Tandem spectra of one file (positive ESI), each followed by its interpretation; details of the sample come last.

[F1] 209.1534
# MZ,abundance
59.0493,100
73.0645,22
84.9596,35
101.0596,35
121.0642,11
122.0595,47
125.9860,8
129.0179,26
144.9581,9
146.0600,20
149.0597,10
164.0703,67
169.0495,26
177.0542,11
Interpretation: Ion formula probably C13H21O2+. Much of the strong signal is not assigned to this ion. RT = 308 s

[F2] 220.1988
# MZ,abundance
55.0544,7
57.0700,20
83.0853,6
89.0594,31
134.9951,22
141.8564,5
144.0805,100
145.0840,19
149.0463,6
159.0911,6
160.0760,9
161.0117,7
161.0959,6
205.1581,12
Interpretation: Unassigned. RT = 322 s

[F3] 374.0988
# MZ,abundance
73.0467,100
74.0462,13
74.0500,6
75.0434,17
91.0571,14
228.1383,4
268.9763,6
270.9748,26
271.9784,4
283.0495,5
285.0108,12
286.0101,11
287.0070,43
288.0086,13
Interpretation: Likely metal adduct ion. RT = 313 s

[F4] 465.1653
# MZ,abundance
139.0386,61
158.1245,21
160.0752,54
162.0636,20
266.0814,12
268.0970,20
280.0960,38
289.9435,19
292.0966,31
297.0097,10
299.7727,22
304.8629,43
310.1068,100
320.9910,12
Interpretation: Ion formula probably C25H25N2O7+. RT = 299 s.
Annotated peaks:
  m/z 310.1068 C18H16NO4+
  m/z 292.0966 C18H14NO3+
  m/z 280.0960 C17H14NO3+
  m/z 268.0970 C16H14NO3+
  m/z 266.0814 C16H12NO3+
  m/z 160.0752 C10H10NO+
  m/z 139.0386 C7H7O3+

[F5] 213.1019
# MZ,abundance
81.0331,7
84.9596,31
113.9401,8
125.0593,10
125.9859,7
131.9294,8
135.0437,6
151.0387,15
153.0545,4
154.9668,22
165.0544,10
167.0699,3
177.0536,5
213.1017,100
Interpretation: Not annotated. RT = 314 s

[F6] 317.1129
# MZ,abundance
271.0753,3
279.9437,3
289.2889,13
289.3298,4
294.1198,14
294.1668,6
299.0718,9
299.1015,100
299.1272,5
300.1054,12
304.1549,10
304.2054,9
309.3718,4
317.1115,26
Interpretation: Precursor loses H2O to 299.1015. Formula candidates: C16H17N2O5+ 0.62. If right, neutral C16H16N2O5, [M+H]+. RT = 299 s

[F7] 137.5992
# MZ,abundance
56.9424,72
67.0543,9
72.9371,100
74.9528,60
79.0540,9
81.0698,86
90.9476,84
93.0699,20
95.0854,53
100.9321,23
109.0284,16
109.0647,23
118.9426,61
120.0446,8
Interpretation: Unassigned. RT = 281 s

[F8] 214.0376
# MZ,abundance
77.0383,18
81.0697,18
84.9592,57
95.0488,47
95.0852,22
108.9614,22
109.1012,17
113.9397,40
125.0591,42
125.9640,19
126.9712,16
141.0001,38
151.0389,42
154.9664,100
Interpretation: Fragments with one fitting formula: 81.0697 C6H9+, 77.0383 C6H5+. RT = 301 s

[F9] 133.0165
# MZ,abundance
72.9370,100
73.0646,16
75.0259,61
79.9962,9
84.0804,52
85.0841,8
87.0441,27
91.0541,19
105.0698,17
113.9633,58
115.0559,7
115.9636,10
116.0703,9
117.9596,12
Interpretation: Unassigned. RT = 300 s

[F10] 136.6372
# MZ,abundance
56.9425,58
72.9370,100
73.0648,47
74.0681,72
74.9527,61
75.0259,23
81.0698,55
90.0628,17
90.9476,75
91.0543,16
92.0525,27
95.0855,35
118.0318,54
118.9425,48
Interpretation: No confident match or formula. RT = 293 s

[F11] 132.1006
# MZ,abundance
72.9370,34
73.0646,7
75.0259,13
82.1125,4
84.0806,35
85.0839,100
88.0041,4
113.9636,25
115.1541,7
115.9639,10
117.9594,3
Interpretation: Fragments with one fitting formula: 84.0806 C5H10N+, 73.0646 C4H9O+. Commonly read as 84.0806 (lysine or pipecolate immonium), though other structures fit. RT = 279 s

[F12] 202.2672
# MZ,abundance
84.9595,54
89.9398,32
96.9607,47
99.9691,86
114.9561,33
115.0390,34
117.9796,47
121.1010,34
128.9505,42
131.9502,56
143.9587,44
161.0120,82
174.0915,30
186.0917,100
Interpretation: No confident match or formula. RT = 301 s

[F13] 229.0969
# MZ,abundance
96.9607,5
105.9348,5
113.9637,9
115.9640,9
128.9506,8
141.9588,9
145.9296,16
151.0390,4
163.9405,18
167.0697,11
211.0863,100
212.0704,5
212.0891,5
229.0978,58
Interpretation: C13H13N2O2+; most likely C13H12N2O2 as [M+H]+. No structure assigned. RT = 295 s.
Annotated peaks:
  m/z 229.0978 C13H13N2O2+ (precursor)
  m/z 212.0704 C13H10NO2+ (loss of NH3)
  m/z 211.0863 C13H11N2O+ (loss of H2O)

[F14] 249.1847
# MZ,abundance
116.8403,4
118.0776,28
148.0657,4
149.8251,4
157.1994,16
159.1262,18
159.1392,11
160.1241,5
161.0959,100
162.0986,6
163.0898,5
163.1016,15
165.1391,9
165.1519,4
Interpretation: C16H25O2+; most likely C16H24O2 as [M+H]+. No structure assigned. RT = 283 s.
Annotated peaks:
  m/z 161.0959 C11H13O+ (loss of C5H12O)
  m/z 118.0776 C9H10+•

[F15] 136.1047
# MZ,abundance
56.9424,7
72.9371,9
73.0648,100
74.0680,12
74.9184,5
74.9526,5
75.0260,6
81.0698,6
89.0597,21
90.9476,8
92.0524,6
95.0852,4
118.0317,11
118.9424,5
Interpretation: Likely 2-(2-Ethoxyethoxy)ethanol, CCOCCOCCO (C6H14O3, [M+H]+). Likely class: Organooxygen compounds. The selected precursor is its M+1 isotope peak. RT = 299 s

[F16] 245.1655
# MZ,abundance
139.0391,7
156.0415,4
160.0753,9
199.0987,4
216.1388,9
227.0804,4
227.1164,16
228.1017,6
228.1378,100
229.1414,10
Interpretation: C15H21N2O+; most likely C15H20N2O as [M+H]+. No structure assigned. RT = 305 s.
Annotated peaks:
  m/z 228.1378 C15H18NO+ (loss of NH3)
  m/z 216.1388 C14H18NO+ (loss of CH3N)
  m/z 160.0753 C10H10NO+ (loss of C5H11N)

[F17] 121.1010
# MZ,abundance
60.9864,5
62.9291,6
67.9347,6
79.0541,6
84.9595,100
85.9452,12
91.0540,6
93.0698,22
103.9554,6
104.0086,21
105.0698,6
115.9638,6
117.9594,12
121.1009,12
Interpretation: Ion formula probably C9H13+. Much of the strong signal is not assigned to this ion. RT = 307 s

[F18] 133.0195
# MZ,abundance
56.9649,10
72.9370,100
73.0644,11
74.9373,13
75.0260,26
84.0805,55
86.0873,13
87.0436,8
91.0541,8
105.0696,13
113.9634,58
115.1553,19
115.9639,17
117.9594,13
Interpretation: Fragments with one fitting formula: 87.0436 C4H7O2+. RT = 292 s

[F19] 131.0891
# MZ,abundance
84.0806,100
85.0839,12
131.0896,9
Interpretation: C6H12NO2+; most likely C6H11NO2 as [M+H]+. No structure assigned. The selected precursor is its M+1 isotope peak. RT = 277 s

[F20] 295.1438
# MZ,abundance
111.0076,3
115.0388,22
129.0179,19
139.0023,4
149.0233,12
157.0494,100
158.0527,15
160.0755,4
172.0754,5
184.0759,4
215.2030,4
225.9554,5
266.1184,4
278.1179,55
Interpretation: Precursor loses NH3 to 278.1179. Formula candidates: C10H23N4O4S+ 0.64; C13H24N2NaO2S+ 0.13. If right, neutral C10H22N4O4S, [M+H]+. Under C10H23N4O4S+: peaks explained: 278.1179 C10H20N3O4S+, 157.0494 C7H9O4+, 149.0233 C8H5O3+, 129.0179 C5H5O4+, 115.0388 C5H7O3+. RT = 292 s

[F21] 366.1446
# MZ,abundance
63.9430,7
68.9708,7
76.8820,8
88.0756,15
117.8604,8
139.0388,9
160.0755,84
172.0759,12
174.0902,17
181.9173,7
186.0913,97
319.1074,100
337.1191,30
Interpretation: Formula candidates: C20H20N3O4+ 0.82. If right, neutral C20H19N3O4, [M+H]+. Under C20H20N3O4+: main product ions: 337.1191 C19H17N2O4+, 319.1074 C19H15N2O3+, 186.0913 C12H12NO+, 174.0902 C11H12NO+, 172.0759 C11H10NO+, 160.0755 C10H10NO+, 139.0388 C7H7O3+, 88.0756 C4H10NO+. RT = 283 s

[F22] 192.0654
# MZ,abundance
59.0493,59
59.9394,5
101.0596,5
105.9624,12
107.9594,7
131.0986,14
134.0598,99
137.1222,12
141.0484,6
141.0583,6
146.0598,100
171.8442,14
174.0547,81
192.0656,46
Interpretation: C10H10NO3+; most likely C10H9NO3 as [M+H]+. No structure assigned. RT = 321 s.
Annotated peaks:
  m/z 192.0656 C10H10NO3+ (precursor)
  m/z 174.0547 C10H8NO2+ (loss of H2O)
  m/z 146.0598 C9H8NO+ (loss of CH2O2)
  m/z 134.0598 C8H8NO+ (loss of C2H2O2)

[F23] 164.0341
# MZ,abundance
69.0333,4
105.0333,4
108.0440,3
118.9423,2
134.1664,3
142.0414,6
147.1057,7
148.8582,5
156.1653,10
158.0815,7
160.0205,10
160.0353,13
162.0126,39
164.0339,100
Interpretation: Fragments with one fitting formula: 69.0333 C4H5O+. RT = 287 s

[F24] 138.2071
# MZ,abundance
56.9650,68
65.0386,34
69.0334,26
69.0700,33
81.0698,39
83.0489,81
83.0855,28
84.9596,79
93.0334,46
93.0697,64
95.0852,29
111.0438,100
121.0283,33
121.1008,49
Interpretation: No annotation. RT = 291 s

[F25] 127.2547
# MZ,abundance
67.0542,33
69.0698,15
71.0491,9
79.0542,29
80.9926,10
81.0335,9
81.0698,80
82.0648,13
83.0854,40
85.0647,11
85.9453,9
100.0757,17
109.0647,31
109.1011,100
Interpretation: No confident match or formula. RT = 280 s

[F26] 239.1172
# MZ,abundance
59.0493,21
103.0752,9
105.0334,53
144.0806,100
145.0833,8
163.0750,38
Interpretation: Ion formula probably C15H15N2O+. RT = 282 s.
Annotated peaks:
  m/z 144.0806 C10H10N+ (loss of C5H5NO)
  m/z 105.0334 C7H5O+
  m/z 59.0493 C3H7O+

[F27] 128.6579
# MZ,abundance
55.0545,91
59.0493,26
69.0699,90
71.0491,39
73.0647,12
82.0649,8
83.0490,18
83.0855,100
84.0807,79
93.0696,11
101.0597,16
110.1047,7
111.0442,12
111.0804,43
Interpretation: No annotation. RT = 284 s

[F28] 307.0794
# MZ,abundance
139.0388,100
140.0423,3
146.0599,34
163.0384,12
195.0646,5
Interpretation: Likely Epigallocatechin, Oc1cc(O)c2c(c1)OC(c1cc(O)c(O)c(O)c1)C(O)C2 or a close isomer (C15H14O7, [M+H]+). Likely class: Flavonoids. RT = 316 s.
Structure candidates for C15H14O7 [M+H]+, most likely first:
  Epigallocatechin, Oc1cc(O)c2c(c1)OC(c1cc(O)c(O)c(O)c1)C(O)C2: 0.43
  not listed: 0.57
Annotated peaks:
  m/z 195.0646 C10H11O4+
  m/z 163.0384 C9H7O3+
  m/z 139.0388 C7H7O3+

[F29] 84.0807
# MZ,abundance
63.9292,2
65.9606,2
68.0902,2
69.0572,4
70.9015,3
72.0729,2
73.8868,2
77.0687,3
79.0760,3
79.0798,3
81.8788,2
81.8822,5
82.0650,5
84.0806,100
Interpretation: Composition C5H10N+; not identified further. A better scan would help confirm this. RT = 295 s

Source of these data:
Organisms in the study include: Aspergillaceae sp., Meruliaceae sp.
Mass spectrometer: Q Exactive Plus
Study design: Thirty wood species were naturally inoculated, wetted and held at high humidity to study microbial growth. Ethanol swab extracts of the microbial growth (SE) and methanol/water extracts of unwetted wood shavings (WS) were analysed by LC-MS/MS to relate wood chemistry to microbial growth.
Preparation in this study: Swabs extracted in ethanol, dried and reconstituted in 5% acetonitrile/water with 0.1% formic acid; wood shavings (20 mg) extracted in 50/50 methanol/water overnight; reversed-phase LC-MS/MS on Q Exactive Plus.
Sample: extract: 50/50 methanol/water; material: unwetted wood shavings
Data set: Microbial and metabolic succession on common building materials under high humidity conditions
